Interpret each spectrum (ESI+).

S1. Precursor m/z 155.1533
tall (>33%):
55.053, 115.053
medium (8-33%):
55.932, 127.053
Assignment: Tentative composition C9H19N2+. Some main peaks are unassigned, so the spectrum may be mixed. Observed at 1.0 min.

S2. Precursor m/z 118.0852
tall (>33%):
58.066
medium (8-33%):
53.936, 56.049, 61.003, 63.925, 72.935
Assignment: Tentative composition C5H12NO2+. Observed at 0.9 min.
Annotated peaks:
- 56.049 C3H6N+ (loss of C2H6O2)
- 58.066 C3H8N+ (loss of C2H4O2)

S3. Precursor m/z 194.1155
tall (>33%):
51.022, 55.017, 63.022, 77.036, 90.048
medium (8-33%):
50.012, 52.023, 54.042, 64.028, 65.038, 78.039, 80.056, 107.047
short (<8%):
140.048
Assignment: Ion formula C11H16NO2+; adduct and structure open. A better scan would help confirm this. Some main peaks are unassigned, so the spectrum may be mixed. Observed at 0.7 min.

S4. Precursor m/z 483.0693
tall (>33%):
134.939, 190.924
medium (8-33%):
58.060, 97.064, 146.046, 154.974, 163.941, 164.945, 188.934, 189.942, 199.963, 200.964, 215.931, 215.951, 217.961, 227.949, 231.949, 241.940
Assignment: Likely inorganic or metal-containing ion. A better scan would help confirm this. Observed at 1.3 min.

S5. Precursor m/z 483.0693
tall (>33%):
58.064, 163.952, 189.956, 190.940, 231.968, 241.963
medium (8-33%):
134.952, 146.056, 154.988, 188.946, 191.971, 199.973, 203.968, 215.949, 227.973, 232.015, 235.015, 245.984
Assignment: Likely inorganic or metal-containing ion. A better scan would help confirm this. Observed at 1.3 min.

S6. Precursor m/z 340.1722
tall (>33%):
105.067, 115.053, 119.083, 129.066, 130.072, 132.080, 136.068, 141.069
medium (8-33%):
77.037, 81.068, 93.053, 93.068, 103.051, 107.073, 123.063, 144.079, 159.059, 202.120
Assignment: Tentative composition C17H26NO6+. Another ion of the same compound would help confirm this. Observed at 0.8 min.
Annotated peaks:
- 93.053 C3H9O3+
- 93.068 C7H9+
- 115.053 C9H7+
- 119.083 C9H11+
- 123.063 C4H11O4+
- 132.080 C9H10N+
- 141.069 C11H9+ (loss of C6H17NO6)
- 144.079 C10H10N+ (loss of C7H16O6)
- 202.120 C13H16NO+ (loss of C4H10O5)

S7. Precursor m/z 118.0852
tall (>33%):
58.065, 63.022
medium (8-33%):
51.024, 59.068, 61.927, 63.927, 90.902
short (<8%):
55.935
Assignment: Ion formula C5H12NO2+; adduct and structure open. A better scan would help confirm this. Observed at 1.1 min.
Annotated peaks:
- 51.024 C4H3+ (loss of CH9NO2)
- 58.065 C3H8N+ (loss of C2H4O2)

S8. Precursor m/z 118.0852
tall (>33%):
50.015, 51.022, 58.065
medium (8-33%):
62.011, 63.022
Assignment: Tentative composition C5H12NO2+. Class: Carboxylic acids and derivatives. Observed at 1.3 min.
Annotated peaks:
- 51.022 C4H3+ (loss of CH9NO2)
- 58.065 C3H8N+ (loss of C2H4O2)

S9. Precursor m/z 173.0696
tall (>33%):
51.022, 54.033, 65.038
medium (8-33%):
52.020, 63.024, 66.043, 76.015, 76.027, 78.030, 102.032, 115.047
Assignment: Likely formula C10H8N2O ([M+H]+, ion C10H9N2O+). Observed at 1.1 min.
Annotated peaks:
- 51.022 C4H3+ (loss of C6H6N2O)
- 52.020 C3H2N+ (loss of C7H7NO)
- 54.033 C3H4N+ (loss of C7H5NO)
- 63.024 C5H3+ (loss of C5H6N2O)
- 65.038 C5H5+ (loss of C5H4N2O)
- 102.032 C7H4N+ (loss of C3H5NO)

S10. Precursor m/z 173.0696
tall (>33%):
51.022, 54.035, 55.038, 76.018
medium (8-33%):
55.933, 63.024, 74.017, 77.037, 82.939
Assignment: Likely formula C10H8N2O ([M+H]+, ion C10H9N2O+). Observed at 1.1 min.
Annotated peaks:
- 51.022 C4H3+ (loss of C6H6N2O)
- 54.035 C3H4N+ (loss of C7H5NO)
- 63.024 C5H3+ (loss of C5H6N2O)
- 77.037 C6H5+ (loss of C4H4N2O)

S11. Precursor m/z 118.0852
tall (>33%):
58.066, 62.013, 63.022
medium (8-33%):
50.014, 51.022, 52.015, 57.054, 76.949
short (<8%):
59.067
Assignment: Tentative composition C5H12NO2+. Observed at 1.1 min.
Annotated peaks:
- 51.022 C4H3+ (loss of CH9NO2)
- 58.066 C3H8N+ (loss of C2H4O2)

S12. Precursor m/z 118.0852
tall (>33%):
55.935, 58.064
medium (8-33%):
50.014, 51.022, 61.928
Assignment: Tentative composition C5H12NO2+. Observed at 0.7 min.
Annotated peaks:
- 51.022 C4H3+ (loss of CH9NO2)
- 58.064 C3H8N+ (loss of C2H4O2)

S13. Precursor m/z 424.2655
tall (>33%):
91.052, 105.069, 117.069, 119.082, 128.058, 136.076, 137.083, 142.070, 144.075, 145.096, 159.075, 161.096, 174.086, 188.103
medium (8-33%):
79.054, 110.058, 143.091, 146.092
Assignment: Fragments with one fitting formula: 143.091 C5H11N4O+, 79.054 C6H7+. No formula scored well. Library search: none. Observed at 1.3 min.

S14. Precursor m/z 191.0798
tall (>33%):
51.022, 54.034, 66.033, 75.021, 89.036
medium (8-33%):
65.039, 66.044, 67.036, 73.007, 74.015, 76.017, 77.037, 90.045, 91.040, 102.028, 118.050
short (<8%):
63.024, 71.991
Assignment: Likely formula C10H10N2O2 ([M+H]+, ion C10H11N2O2+). Observed at 1.1 min.
Annotated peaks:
- 51.022 C4H3+ (loss of C6H8N2O2)
- 54.034 C3H4N+ (loss of C7H7NO2)
- 63.024 C5H3+ (loss of C5H8N2O2)
- 65.039 C5H5+ (loss of C5H6N2O2)
- 66.033 C4H4N+ (loss of C6H7NO2)
- 77.037 C6H5+ (loss of C4H6N2O2)

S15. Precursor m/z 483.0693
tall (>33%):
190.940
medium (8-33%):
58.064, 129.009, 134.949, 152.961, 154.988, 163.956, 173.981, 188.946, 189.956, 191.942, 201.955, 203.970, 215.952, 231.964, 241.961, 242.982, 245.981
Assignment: Likely inorganic or metal-containing ion. Observed at 1.3 min.

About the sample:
Species: Antarctic bacteria
MS platform: Agilent QTOF
Medium: ES
Treatment: lipopolysaccharide (LPS)
Data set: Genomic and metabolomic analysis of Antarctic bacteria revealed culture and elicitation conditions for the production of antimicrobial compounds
